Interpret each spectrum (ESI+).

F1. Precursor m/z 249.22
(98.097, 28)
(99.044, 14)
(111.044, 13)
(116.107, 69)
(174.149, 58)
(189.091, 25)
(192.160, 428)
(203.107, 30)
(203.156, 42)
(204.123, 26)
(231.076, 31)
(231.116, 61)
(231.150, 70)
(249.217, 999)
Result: No confident formula. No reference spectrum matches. Retention time: 1.2 min.

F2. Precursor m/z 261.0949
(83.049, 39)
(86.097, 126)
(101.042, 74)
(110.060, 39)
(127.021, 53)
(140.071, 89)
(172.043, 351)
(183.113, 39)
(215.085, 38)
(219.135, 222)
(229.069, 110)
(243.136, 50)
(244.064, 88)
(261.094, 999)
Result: Small ions: 140.071 C7H10NO2+, 110.060 C6H8NO+, 86.097 C5H12N+, 83.049 C5H7O+. Often a marker: 86.097 (leucine or isoleucine immonium); isomers are possible. No confident formula. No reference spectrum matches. Retention time: 1.0 min.

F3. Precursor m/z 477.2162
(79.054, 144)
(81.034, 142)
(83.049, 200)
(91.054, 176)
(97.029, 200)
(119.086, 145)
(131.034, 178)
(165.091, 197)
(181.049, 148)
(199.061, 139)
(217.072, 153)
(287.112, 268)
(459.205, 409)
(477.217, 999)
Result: Small ions: 165.091 C10H13O2+, 131.034 C5H7O4+, 119.086 C9H11+, 97.029 C5H5O2+, 91.054 C7H7+, 83.049 C5H7O+, 81.034 C5H5O+, 79.054 C6H7+. Often a marker: 91.054 (benzyl or tropylium); isomers are possible. No confident formula. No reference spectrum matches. Retention time: 0.9 min.

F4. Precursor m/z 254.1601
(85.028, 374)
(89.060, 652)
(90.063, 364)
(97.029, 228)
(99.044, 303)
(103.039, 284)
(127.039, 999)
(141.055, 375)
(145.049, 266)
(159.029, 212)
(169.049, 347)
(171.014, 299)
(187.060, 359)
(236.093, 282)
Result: Small ions: 89.060 C4H9O2+. Often a marker: 89.060 (polyethylene glycol unit); isomers are possible. No confident formula. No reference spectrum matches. Retention time: 0.9 min.

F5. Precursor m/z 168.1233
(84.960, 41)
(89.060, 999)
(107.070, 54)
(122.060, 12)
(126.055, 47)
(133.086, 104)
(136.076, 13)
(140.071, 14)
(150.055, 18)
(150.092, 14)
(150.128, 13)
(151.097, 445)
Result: Small ions: 151.097 C6H15O4+, 107.070 C4H11O3+. No confident formula. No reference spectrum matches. Retention time: 1.0 min.

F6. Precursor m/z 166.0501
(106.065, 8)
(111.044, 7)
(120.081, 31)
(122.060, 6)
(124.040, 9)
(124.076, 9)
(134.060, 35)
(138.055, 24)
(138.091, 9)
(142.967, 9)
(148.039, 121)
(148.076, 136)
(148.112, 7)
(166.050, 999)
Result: Small ions: 138.055 C7H8NO2+, 124.040 C6H6NO2+, 111.044 C6H7O2+, 106.065 C7H8N+. No confident formula. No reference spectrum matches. Retention time: 1.0 min.

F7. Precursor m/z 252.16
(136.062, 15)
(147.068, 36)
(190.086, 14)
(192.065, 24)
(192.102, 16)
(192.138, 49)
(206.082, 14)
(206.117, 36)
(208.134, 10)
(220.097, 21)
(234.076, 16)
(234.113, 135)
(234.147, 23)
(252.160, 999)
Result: No confident formula. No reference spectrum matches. Retention time: 1.2 min.

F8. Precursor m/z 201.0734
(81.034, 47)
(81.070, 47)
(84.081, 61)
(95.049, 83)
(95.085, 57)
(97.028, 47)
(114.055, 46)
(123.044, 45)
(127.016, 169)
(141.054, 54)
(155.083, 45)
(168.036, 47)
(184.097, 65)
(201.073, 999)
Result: No confident formula. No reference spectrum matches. Retention time: 1.0 min.

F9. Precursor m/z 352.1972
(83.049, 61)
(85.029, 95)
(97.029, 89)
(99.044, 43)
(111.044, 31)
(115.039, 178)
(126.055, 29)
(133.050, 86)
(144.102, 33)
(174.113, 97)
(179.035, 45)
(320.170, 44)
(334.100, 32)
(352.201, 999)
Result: Small ions: 174.113 C8H16NO3+, 144.102 C7H14NO2+, 133.050 C5H9O4+, 126.055 C6H8NO2+, 115.039 C5H7O3+, 111.044 C6H7O2+, 99.044 C5H7O2+, 97.029 C5H5O2+, 85.029 C4H5O2+, 83.049 C5H7O+. No confident formula. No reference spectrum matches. Retention time: 0.9 min.

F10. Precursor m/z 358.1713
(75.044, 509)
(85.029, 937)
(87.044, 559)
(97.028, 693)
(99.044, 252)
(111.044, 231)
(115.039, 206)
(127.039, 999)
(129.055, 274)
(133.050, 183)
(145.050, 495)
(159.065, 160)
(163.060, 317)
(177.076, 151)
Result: Small ions: 163.060 C6H11O5+, 145.050 C6H9O4+, 133.050 C5H9O4+, 129.055 C6H9O3+, 127.039 C6H7O3+, 115.039 C5H7O3+, 111.044 C6H7O2+, 99.044 C5H7O2+, 97.028 C5H5O2+, 87.044 C4H7O2+, 85.029 C4H5O2+, 75.044 C3H7O2+. Often a marker: 163.060 (hexose oxonium); isomers are possible. No confident formula. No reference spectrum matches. Retention time: 0.9 min.

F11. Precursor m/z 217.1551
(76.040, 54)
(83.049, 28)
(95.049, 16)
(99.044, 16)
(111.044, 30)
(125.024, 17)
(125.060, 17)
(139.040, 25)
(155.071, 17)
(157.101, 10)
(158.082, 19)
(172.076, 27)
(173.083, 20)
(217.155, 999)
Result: Small ions: 158.082 C7H12NO3+, 99.044 C5H7O2+, 95.049 C6H7O+, 83.049 C5H7O+, 76.040 C2H6NO2+. No confident formula. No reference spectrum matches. Retention time: 1.1 min.

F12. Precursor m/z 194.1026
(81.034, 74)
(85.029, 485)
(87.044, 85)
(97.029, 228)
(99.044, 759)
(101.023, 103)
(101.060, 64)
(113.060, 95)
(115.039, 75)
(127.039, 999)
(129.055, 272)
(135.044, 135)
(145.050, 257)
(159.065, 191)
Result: Small ions: 101.060 C5H9O2+, 87.044 C4H7O2+. No confident formula. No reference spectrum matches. Retention time: 0.9 min.

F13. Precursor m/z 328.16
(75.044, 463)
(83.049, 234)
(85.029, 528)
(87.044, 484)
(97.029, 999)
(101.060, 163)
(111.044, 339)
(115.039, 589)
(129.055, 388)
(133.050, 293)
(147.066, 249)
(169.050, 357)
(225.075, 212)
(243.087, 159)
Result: Small ions: 147.066 C6H11O4+, 133.050 C5H9O4+, 115.039 C5H7O3+, 111.044 C6H7O2+, 101.060 C5H9O2+, 97.029 C5H5O2+, 87.044 C4H7O2+, 85.029 C4H5O2+, 83.049 C5H7O+, 75.044 C3H7O2+. No confident formula. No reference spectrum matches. Retention time: 1.0 min.

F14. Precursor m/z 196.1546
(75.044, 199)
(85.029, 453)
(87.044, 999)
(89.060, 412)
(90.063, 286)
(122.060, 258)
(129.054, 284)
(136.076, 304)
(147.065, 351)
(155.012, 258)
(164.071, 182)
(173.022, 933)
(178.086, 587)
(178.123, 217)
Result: No confident formula. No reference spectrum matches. Retention time: 1.1 min.

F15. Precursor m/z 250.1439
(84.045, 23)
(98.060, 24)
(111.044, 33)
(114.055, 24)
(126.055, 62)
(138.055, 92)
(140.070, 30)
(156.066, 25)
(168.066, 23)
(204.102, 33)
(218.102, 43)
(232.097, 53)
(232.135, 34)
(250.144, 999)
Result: Small ions: 168.066 C8H10NO3+, 140.070 C7H10NO2+, 138.055 C7H8NO2+, 126.055 C6H8NO2+, 114.055 C5H8NO2+, 111.044 C6H7O2+, 98.060 C5H8NO+, 84.045 C4H6NO+. Often a marker: 84.045 (glutamate or glutamine fragment); isomers are possible. No confident formula. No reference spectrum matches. Retention time: 1.3 min.

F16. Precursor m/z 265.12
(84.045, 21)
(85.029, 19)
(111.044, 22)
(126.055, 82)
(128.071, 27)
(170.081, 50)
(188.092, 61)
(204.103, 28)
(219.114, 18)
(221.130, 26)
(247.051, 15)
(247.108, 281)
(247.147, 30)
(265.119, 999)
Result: Small ions: 170.081 C8H12NO3+, 128.071 C6H10NO2+, 126.055 C6H8NO2+, 111.044 C6H7O2+, 85.029 C4H5O2+, 84.045 C4H6NO+. No confident formula. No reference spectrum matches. Retention time: 1.2 min.

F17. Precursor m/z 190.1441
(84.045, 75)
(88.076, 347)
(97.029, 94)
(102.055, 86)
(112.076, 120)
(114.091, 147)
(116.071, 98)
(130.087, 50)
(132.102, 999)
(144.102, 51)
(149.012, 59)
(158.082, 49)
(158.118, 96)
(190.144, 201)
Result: Small ions: 158.118 C8H16NO2+, 144.102 C7H14NO2+, 132.102 C6H14NO2+, 116.071 C5H10NO2+, 114.091 C6H12NO+, 102.055 C4H8NO2+, 88.076 C4H10NO+. No confident formula. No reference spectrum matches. Retention time: 0.9 min.

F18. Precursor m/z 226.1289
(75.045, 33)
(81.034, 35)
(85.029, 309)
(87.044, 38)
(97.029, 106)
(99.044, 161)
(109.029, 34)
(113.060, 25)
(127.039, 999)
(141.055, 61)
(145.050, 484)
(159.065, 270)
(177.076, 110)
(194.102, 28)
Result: No confident formula. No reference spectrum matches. Retention time: 1.0 min.

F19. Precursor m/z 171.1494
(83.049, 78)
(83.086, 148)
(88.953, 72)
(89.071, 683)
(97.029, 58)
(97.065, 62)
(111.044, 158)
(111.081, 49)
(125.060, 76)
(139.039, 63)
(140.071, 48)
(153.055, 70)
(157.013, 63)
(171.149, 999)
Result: Small ions: 111.081 C7H11O+, 97.065 C6H9O+, 89.071 C3H9N2O+, 83.086 C6H11+, 83.049 C5H7O+. No confident formula. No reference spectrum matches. Retention time: 1.2 min.

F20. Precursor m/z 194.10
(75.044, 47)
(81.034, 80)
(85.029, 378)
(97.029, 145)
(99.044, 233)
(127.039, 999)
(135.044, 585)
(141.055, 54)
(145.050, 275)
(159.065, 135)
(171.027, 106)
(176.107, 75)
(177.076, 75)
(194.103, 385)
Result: No confident formula. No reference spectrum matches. Retention time: 1.0 min.

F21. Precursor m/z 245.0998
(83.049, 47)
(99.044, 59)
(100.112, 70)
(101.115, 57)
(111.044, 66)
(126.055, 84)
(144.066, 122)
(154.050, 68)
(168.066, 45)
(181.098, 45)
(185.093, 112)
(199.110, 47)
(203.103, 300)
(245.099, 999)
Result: Small ions: 168.066 C8H10NO3+, 126.055 C6H8NO2+, 83.049 C5H7O+. No confident formula. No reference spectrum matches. Retention time: 1.2 min.

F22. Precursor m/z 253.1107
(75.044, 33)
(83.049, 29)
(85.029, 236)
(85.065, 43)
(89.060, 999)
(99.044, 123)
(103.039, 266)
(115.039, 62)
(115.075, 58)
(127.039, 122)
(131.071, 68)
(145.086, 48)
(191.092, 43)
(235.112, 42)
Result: Small ions: 131.071 C6H11O3+, 115.075 C6H11O2+, 103.039 C4H7O3+, 89.060 C4H9O2+. Often a marker: 89.060 (polyethylene glycol unit); isomers are possible. No confident formula. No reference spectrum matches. Retention time: 0.9 min.

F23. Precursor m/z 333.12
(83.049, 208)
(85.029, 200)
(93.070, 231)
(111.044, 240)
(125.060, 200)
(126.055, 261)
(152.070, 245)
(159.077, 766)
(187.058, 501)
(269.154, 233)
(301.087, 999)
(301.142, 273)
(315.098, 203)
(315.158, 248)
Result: Small ions: 126.055 C6H8NO2+, 125.060 C7H9O2+, 111.044 C6H7O2+, 93.070 C7H9+, 85.029 C4H5O2+, 83.049 C5H7O+. No confident formula. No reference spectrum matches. Retention time: 1.1 min.

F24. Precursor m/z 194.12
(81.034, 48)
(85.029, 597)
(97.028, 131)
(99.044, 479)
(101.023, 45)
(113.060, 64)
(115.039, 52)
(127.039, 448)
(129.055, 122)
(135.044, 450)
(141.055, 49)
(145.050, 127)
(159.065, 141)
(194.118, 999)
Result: No confident formula. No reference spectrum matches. Retention time: 0.9 min.

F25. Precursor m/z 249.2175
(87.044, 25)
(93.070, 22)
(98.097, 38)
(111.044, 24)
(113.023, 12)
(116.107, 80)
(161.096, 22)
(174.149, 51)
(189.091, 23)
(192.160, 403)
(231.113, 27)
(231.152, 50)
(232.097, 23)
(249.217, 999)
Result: Small ions: 174.149 C9H20NO2+, 116.107 C6H14NO+. No confident formula. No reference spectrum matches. Retention time: 1.1 min.

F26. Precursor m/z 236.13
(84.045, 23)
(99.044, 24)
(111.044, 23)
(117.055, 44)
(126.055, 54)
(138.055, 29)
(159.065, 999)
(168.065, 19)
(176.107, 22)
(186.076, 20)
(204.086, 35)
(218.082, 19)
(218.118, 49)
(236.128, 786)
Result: Small ions: 126.055 C6H8NO2+. No confident formula. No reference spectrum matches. Retention time: 1.0 min.

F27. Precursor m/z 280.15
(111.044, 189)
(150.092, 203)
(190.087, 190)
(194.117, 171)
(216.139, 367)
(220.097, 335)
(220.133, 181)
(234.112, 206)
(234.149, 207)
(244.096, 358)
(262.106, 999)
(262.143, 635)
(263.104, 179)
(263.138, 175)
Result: Small ions: 150.092 C9H12NO+. No confident formula. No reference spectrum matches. Retention time: 1.2 min.

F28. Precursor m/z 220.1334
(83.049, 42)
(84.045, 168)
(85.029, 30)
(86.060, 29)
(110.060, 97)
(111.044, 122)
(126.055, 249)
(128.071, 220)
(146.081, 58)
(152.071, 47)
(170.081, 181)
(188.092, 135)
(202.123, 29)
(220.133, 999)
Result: Small ions: 152.071 C8H10NO2+, 128.071 C6H10NO2+, 126.055 C6H8NO2+, 111.044 C6H7O2+, 110.060 C6H8NO+, 86.060 C4H8NO+, 85.029 C4H5O2+, 84.045 C4H6NO+, 83.049 C5H7O+. Often a marker: 84.045 (glutamate or glutamine fragment); isomers are possible. No confident formula. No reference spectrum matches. Retention time: 1.2 min.

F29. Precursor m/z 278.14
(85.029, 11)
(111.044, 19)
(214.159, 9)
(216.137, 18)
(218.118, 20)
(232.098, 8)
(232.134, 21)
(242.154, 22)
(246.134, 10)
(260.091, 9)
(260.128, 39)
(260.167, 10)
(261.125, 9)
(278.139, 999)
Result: Small ions: 111.044 C6H7O2+, 85.029 C4H5O2+. No confident formula. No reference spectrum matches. Retention time: 1.2 min.

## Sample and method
Source given for the study: environmental samples
Acquired on: Q Exactive
Material: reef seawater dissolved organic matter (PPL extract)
Extract: solid-phase extraction (PPL)
Setting: coral reef, Moorea
Data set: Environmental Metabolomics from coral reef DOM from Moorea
